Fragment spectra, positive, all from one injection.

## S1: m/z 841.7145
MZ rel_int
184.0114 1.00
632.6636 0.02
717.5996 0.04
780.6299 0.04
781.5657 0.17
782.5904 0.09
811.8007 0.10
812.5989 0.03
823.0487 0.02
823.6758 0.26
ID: Best ion formula, uncertain: C49H98N2O6P+. A better scan would help confirm this. RT = 1454 s

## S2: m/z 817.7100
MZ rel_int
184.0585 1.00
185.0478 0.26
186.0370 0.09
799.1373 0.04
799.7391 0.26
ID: Best ion formula, uncertain: C47H98N2O6P+. A better scan would help confirm this. Some main peaks are unassigned, so the spectrum may be mixed. RT = 1456 s

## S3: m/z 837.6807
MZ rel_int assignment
146.9820 0.10 C2H5NaO4P+
614.6247 0.02
632.6351 0.03
654.6165 1.00
778.6089 0.47 C44H86NNaO6P+ (C3H9N lost)
837.6850 0.07 C47H95N2NaO6P+ precursor
ID: Likely the lipid SM 42:1;O2 (C47H95N2O6P, [M+Na]+). RT = 1465 s

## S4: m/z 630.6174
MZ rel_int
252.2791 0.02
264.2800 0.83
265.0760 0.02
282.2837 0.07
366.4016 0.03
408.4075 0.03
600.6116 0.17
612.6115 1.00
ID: Best ion formula, uncertain: C42H80NO2+. A better scan would help confirm this. RT = 1466 s

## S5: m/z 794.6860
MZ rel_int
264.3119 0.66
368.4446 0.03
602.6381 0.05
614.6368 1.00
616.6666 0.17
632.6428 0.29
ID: Ion formula C48H92NO7+; adduct and structure open. A better scan would help confirm this. RT = 1466 s

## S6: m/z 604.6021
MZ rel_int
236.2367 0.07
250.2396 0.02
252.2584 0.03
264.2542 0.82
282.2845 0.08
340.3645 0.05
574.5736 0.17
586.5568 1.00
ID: Ion formula C40H78NO2+; adduct and structure open. A better scan would help confirm this. Some main peaks are unassigned, so the spectrum may be mixed. RT = 1470 s

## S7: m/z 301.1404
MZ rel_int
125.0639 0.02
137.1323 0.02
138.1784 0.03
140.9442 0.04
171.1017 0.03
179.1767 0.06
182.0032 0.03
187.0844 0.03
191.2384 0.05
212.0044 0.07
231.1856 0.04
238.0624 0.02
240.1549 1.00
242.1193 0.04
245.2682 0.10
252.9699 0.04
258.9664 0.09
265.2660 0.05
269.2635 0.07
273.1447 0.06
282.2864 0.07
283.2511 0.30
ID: Ion formula C16H22NaO4+; adduct and structure open. Another ion of the same compound would help confirm this. Some main peaks are unassigned, so the spectrum may be mixed. RT = 1472 s

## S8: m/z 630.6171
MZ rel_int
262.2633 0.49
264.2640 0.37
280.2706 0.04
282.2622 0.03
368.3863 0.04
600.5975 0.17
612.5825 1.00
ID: Reads as inorganic or metal-containing ion. A better scan would help confirm this. RT = 1474 s

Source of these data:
MS platform: LTQ Velos ETD
Method: LC-MS/MS lipidomics positive mode
Run type: pooled QC
Project: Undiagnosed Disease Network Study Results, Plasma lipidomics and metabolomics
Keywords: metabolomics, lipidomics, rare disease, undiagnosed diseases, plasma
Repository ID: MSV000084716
